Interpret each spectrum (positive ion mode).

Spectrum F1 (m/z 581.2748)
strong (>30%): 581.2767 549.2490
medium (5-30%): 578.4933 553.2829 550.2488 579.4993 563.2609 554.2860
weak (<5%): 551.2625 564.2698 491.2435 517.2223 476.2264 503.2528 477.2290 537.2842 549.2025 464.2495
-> Precursor loses CH2O to 551.2625, CH4O to 549.2490. RT 537 s.

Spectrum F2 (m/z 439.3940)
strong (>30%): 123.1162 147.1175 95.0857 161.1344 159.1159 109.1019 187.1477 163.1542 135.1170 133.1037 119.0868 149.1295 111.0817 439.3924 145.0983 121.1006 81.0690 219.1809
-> Tentative composition C31H51O+. Confidence 0.74. RT 613 s.
Candidates for C31H50O [M+H]+, with the chance of each: C=CC12CCC(C(=C)C)C1C1CCC3C4(C)CCC(O)C(C)(C)C4CCC3(C)C1(C)CC2: 8%; CCC1CCCCC1C=CC(C)C1CCC2C3CC=C4CC(O)CCC4(C)C3CCC12C: 6%; CC(CCC12CCC(CC1)CC2)C1CCC2C3CC=C4CC(O)CCC4(C)C3CCC12C: 5%; C=C(C)C(C=CC(C)C1CCC2C3CC=C4CC(O)CCC4(C)C3CCC12C)C(C)(C)C: 4%; Ophirasterol, C=C(CC)C(C=CC(C)C1CCC2C3CC=C4CC(O)CCC4(C)C3CCC12C)C(C)C: 3%; none of these: 74%
Peaks: 81.0690 C6H9+; 95.0857 C7H11+; 109.1019 C8H13+; 121.1006 C9H13+; 123.1162 C9H15+; 135.1170 C10H15+; 147.1175 C11H15+; 159.1159 C12H15+; 187.1477 C14H19+; 439.3924 C31H51O+ (precursor)

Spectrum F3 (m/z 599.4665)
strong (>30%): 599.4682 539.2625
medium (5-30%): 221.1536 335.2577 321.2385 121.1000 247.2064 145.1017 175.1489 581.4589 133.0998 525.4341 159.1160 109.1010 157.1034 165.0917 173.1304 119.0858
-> Tentative composition C38H63O5+. Confidence 0.82. RT 563 s.
Peaks: 109.1010 C8H13+; 119.0858 C9H11+; 121.1000 C9H13+; 145.1017 C11H13+; 159.1160 C12H15+; 165.0917 C10H13O2+; 175.1489 C13H19+; 221.1536 C14H21O2+; 247.2064 C17H27O+; 335.2577 C21H35O3+; 581.4589 C38H61O4+; 599.4682 C38H63O5+ (precursor)

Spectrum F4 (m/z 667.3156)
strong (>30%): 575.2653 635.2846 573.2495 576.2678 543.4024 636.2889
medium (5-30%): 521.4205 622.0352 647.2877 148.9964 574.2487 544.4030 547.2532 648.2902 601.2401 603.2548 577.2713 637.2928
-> C38H43N4O7+; most likely C38H42N4O7 as [M+H]+. No structure assigned. This scan alone may not settle the call. Confidence 0.77. RT 545 s.
Peaks: 547.2532 C30H35N4O6+; 573.2495 C35H33N4O4+; 574.2487 C36H34N2O5+•; 575.2653 C35H35N4O4+; 576.2678 C32H38N3O7+; 601.2401 C36H33N4O5+; 635.2846 C37H39N4O6+

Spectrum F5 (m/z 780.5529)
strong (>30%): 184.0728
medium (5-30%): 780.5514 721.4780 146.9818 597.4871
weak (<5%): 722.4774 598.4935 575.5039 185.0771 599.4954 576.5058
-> Tentative composition C42H80NNaO8P+. Confidence 0.62. RT 545 s.
Peaks: 146.9818 C2H5NaO4P+; 721.4780 C39H71NaO8P+; 780.5514 C42H80NNaO8P+ (precursor)

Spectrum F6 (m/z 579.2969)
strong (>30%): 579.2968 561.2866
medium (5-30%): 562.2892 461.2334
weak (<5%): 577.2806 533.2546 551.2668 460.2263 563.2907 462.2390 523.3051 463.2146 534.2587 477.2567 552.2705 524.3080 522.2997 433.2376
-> Precursor loses H2O to 561.2866, C2H6O to 533.2546. Candidate ion formulas, none certain: C35H39N4O4+ 0.11. RT 557 s.

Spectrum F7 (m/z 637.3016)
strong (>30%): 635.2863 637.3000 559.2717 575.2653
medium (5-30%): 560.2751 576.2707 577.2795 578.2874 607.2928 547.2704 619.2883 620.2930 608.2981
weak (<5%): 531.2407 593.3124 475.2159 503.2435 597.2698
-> Precursor loses C2H4O2 to 577.2795. Candidate ion formulas, none certain: C24H49N2O17+ 0.23. RT 544 s.

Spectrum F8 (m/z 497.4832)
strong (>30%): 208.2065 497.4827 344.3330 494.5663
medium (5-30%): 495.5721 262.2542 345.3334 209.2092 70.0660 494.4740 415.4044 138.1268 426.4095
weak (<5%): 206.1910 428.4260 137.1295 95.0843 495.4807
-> By mass alone: 138.1268 C9H16N+, 70.0660 C4H8N+. RT 549 s.

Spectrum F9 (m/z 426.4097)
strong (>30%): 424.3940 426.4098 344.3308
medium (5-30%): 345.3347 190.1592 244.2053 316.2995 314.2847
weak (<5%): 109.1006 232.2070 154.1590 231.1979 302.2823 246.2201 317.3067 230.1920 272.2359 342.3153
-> Tentative composition C30H52N+. RT 503 s.

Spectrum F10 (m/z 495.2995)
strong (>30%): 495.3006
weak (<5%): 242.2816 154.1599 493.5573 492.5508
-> The ion is C29H45NaO3P+. Another ion of the same compound would help confirm this. RT 588 s.

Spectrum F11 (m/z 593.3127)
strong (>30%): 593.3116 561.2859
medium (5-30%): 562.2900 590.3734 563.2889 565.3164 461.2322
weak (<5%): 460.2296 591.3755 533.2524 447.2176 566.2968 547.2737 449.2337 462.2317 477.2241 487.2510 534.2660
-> Precursor loses CO to 565.3164, CH4O to 561.2859. RT 598 s.

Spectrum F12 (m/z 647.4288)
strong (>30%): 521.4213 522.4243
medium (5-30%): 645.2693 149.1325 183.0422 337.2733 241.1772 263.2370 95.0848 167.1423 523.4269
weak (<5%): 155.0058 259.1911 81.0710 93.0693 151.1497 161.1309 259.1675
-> C34H64O9P+; most likely C34H63O9P as [M+H]+. No structure assigned. Confidence 0.74. RT 544 s.
Candidates for C34H63O9P [M+H]+, with the chance of each: CCCCCC=CCC=CCCCCCCCC(=O)OC(COC(=O)CCCCCCCCCCO)COP(=O)(O)OCC (in silico): 11%; CCCCCC=CCC=CCCCCCCCC(=O)OCC(COP(=O)(O)OCC)OC(=O)CCCCCCCCCCO (in silico): 5%; none of these: 84%
Peaks: 95.0848 C7H11+; 149.1325 C11H17+; 167.1423 C11H19O+; 183.0422 C5H12O5P+; 259.1911 C14H27O4+; 263.2370 C18H31O+; 337.2733 C21H37O3+; 521.4213 C32H57O5+

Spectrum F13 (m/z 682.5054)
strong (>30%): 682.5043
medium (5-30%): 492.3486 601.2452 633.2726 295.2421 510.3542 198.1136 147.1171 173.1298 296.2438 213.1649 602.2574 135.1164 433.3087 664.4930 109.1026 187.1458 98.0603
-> Tentative composition C42H68NO6+. RT 524 s.

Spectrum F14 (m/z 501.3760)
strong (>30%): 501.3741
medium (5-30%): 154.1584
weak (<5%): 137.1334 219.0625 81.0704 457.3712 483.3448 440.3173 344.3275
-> Tentative composition C26H54NaO7+. Another ion of the same compound would help confirm this. RT 518 s.

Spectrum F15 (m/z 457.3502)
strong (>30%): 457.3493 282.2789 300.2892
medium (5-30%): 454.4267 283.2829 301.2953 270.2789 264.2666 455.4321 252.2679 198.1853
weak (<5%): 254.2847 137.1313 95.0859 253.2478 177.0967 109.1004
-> By mass alone: 109.1004 C8H13+, 95.0859 C7H11+. RT 520 s.

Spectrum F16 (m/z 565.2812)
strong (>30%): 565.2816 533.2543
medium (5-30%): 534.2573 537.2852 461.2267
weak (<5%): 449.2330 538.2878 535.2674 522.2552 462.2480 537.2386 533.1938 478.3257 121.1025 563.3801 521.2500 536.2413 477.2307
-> C34H37N4O4+; most likely C34H36N4O4 as [M+H]+. No structure assigned. Confidence 0.78. RT 543 s.
Candidates for C34H36N4O4 [M+H]+, with the chance of each: C=Cc1c2[nH]c(c1C)C=C1NC(=C3c4[nH]c(c(C)c4C(=O)C3C(=O)OC)C=c3[nH]c(c(C=O)c3CC)=C2)C(CC)C1C: 10%; C=Cc1c2[nH]c(c1C)C=C1NC(=C3c4[nH]c(c(C)c4C(=O)C3C=O)C=c3[nH]c(c(C)c3CC)=C2)C(CCC(=O)O)C1C: 4%; C=Cc1c2[nH]c(c1C)C=C1NC(=C3c4[nH]c(c(C)c4C(=O)C3C(=O)OC)C=c3[nH]c(c(C)c3C)=C2)C(CCC=O)C1C: 3%; none of these: 83%
Peaks: 449.2330 C29H29N4O+; 533.2543 C33H33N4O3+; 535.2674 C33H35N4O3+; 537.2852 C33H37N4O3+; 565.2816 C34H37N4O4+ (precursor)

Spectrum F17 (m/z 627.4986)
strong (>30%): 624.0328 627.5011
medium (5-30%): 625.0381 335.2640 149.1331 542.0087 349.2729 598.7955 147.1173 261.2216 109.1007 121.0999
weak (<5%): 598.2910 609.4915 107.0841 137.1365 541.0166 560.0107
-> Tentative composition C38H68NaO5+. Another ion of the same compound would help confirm this. Much of the strong signal is not assigned to this ion. RT 622 s.

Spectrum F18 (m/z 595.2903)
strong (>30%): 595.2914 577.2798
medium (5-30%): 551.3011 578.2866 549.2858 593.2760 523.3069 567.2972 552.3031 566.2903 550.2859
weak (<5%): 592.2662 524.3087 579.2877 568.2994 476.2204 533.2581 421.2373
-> Precursor loses H2O to 577.2798, CO to 567.2972, CO2 to 551.3011, CH2O2 to 549.2858. Candidate ion formulas, none certain: C35H39N4O5+ 0.45. RT 554 s.

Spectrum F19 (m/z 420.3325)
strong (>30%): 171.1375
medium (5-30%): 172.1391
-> Tentative composition C22H46NO6+. Confidence 0.82. RT 521 s.
Peaks: 171.1375 C10H19O2+

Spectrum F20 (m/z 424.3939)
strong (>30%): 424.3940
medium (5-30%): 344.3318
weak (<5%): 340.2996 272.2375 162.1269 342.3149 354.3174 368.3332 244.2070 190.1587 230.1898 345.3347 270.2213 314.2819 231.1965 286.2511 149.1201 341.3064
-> Candidate ion formulas, none certain: C30H50N+ 0.74. The first would be C30H49N as [M+H]+. If C30H50N+: assigned ions: 344.3318 C24H42N+, 342.3149 C24H40N+, 340.2996 C24H38N+, 314.2819 C22H36N+, 286.2511 C20H32N+, 272.2375 C19H30N+, 270.2213 C19H28N+, 244.2070 C17H26N+, 230.1898 C16H24N+, 190.1587 C13H20N+, 162.1269 C11H16N+. RT 501 s.

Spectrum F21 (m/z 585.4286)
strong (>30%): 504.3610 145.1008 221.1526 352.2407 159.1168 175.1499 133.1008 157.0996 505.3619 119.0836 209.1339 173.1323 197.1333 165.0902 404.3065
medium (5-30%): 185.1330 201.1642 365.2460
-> Tentative composition C40H57O3+. Confidence 0.55. RT 568 s.
Candidates for C40H56O3 [M+H]+, with the chance of each: Antheraxanthin, CC(C=CC=C(C)C=CC1=C(C)CC(O)CC1(C)C)=CC=CC=C(C)C=CC=C(C)C=CC12OC1(C)CC(O)CC2(C)C: 14%; capsanthin, CC(C=CC=C(C)C=CC(=O)C1(C)CC(O)CC1(C)C)=CC=CC=C(C)C=CC=C(C)C=CC1=C(C)CC(O)CC1(C)C: 8%; Flavoxanthin, CC(C=CC=C(C)C=CC1C(C)=CC(O)CC1(C)C)=CC=CC=C(C)C=CC=C(C)C1C=C2C(C)(C)CC(O)CC2(C)O1: 4%; none of these: 74%
Peaks: 133.1008 C10H13+; 145.1008 C11H13+; 159.1168 C12H15+; 165.0902 C10H13O2+; 173.1323 C13H17+; 185.1330 C14H17+; 197.1333 C15H17+; 201.1642 C15H21+; 221.1526 C14H21O2+; 352.2407 C24H32O2+•; 365.2460 C25H33O2+; 404.3065 C29H40O+•; 504.3610 C34H48O3+•

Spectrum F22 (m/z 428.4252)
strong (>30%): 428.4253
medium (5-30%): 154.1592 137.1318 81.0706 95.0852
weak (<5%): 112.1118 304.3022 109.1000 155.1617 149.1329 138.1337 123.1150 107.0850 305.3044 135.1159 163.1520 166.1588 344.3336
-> Tentative composition C30H54N+. Confidence 0.59. RT 516 s.
Peaks: 81.0706 C6H9+; 95.0852 C7H11+; 107.0850 C8H11+; 109.1000 C8H13+; 112.1118 C7H14N+; 135.1159 C10H15+; 137.1318 C10H17+; 149.1329 C11H17+; 154.1592 C10H20N+; 166.1588 C11H20N+; 428.4253 C30H54N+ (precursor)

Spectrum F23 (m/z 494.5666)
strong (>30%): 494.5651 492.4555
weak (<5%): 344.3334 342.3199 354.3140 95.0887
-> Tentative composition C34H72N+. This scan alone may not settle the call. RT 566 s.

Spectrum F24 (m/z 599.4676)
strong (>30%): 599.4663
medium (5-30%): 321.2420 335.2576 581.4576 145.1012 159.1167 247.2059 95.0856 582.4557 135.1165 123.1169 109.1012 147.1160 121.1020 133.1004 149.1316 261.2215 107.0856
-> Tentative composition C38H63O5+. RT 598 s.
Peaks: 95.0856 C7H11+; 107.0856 C8H11+; 109.1012 C8H13+; 123.1169 C9H15+; 133.1004 C10H13+; 135.1165 C10H15+; 145.1012 C11H13+; 147.1160 C11H15+; 149.1316 C11H17+; 159.1167 C12H15+; 247.2059 C17H27O+; 261.2215 C18H29O+; 321.2420 C20H33O3+; 335.2576 C21H35O3+; 581.4576 C38H61O4+; 599.4663 C38H63O5+ (precursor)

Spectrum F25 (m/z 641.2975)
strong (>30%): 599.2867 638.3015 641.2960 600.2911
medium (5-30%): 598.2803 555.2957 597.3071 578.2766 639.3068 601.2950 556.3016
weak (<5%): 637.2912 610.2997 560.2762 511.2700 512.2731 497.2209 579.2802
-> Precursor loses C2H2O to 599.2867, CO2 to 597.3071, C3H2O3 to 555.2957. RT 549 s.

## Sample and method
Source given for the study: food metagenome
MS platform: maXis
Sample: material: lime leaf; method: dilution 1x; extract: ethanol
Study: GFOP - Food - Plate16 fruit/veg
Keywords: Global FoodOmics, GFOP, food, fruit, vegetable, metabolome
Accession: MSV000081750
